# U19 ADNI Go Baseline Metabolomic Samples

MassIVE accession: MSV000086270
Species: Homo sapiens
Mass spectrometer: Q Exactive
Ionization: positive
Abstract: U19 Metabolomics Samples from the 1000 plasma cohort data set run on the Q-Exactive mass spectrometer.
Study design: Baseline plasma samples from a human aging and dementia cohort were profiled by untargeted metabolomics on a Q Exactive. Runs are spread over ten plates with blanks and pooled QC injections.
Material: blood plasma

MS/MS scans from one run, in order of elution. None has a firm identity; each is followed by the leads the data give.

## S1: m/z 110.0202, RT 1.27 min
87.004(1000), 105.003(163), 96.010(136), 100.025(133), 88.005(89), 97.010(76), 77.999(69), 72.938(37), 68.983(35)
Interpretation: Reads as magnesium adduct ion (MgC2H4N3O+). Estimated probability 0.91.

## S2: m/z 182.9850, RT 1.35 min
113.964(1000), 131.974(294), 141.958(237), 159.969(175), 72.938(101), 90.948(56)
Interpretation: Likely inorganic or metal-containing ion. Estimated probability 0.80.

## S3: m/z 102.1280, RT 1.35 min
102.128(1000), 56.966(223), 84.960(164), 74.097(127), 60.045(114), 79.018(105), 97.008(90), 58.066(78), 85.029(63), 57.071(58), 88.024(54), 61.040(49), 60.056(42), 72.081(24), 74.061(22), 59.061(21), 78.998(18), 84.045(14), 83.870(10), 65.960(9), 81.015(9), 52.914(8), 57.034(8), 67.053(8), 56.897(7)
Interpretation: Tentative composition C6H16N+.

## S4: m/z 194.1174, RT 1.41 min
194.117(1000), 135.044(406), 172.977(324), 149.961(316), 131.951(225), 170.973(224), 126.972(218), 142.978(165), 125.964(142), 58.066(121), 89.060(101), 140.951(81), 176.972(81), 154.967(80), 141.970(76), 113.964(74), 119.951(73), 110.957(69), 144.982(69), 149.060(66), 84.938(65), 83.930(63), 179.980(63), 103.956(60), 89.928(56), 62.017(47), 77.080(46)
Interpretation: Composition C11H16NO2+; not identified further. A better scan would help confirm this.

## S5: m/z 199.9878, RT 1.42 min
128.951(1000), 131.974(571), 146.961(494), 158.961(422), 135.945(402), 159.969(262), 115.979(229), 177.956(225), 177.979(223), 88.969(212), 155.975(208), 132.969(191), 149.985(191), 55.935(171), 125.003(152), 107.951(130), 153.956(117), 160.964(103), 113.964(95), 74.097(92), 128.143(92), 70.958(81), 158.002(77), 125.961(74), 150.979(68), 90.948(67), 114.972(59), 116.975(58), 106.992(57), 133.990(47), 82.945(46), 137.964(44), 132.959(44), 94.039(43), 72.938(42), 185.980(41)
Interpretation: Likely inorganic or metal-containing ion. Estimated probability 0.80.

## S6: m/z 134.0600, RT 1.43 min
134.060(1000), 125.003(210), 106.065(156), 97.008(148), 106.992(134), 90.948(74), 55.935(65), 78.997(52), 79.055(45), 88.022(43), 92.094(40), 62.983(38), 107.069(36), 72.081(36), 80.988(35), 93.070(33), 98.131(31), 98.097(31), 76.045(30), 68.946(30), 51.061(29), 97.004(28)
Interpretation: Composition C8H8NO+; not identified further.

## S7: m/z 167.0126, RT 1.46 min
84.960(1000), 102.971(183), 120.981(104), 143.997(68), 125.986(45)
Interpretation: Likely inorganic or metal-containing ion. Estimated probability 0.80.

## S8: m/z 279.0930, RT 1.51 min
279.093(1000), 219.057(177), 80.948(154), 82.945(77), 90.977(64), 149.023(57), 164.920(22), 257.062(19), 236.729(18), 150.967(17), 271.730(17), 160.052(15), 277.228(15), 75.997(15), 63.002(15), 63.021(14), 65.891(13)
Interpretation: Composition C18H16OP+; not identified further. A better scan would help confirm this.

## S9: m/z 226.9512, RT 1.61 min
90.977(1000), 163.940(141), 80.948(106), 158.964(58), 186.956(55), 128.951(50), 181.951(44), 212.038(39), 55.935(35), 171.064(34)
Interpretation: Likely inorganic or metal-containing ion. Estimated probability 0.80.

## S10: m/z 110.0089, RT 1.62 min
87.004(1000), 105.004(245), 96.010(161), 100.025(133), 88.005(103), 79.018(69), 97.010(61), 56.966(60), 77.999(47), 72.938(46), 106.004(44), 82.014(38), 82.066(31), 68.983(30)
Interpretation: Reads as magnesium adduct ion (MgC3H4NO2+). Estimated probability 0.94.

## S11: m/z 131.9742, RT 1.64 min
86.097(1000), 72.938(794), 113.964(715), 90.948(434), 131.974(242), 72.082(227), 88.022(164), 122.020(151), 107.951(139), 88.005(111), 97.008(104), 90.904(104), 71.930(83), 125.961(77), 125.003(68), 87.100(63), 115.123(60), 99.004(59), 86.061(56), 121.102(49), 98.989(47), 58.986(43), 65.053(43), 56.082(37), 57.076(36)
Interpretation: Reads as iron adduct ion (FeC2H6NO2+). Estimated probability 0.97.

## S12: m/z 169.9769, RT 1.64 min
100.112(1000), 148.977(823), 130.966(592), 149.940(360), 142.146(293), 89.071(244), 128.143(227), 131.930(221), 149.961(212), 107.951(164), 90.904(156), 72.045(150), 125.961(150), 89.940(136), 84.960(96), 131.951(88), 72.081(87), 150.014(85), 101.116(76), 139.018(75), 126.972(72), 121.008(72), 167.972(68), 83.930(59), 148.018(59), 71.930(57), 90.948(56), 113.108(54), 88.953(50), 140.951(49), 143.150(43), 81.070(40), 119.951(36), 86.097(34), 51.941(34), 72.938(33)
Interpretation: Reads as iron adduct ion (FeC4H6N2O2+). Estimated probability 0.97.

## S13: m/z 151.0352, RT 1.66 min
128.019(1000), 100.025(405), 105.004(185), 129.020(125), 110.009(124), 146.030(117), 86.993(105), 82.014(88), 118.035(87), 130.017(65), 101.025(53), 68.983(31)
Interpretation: Reads as magnesium adduct ion (MgC5H7N2O2+). Estimated probability 0.79.

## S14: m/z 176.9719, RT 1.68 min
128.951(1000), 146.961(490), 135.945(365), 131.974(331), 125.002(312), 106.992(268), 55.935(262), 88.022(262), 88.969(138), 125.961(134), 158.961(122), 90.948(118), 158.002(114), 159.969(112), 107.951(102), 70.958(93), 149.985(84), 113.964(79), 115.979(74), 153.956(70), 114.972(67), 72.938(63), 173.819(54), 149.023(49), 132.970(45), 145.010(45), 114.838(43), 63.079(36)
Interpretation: Likely inorganic or metal-containing ion. Estimated probability 0.80.

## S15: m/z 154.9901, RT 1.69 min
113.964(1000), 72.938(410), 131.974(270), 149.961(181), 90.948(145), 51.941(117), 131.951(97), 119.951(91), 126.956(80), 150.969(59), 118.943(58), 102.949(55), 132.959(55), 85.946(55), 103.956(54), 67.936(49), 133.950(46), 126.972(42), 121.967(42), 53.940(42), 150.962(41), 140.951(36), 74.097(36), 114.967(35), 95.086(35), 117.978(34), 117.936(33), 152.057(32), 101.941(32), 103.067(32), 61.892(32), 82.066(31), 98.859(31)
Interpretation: Likely inorganic or metal-containing ion. Estimated probability 0.80.

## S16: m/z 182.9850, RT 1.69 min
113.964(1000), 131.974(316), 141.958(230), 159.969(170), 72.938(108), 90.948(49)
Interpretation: Likely inorganic or metal-containing ion. Estimated probability 0.80.
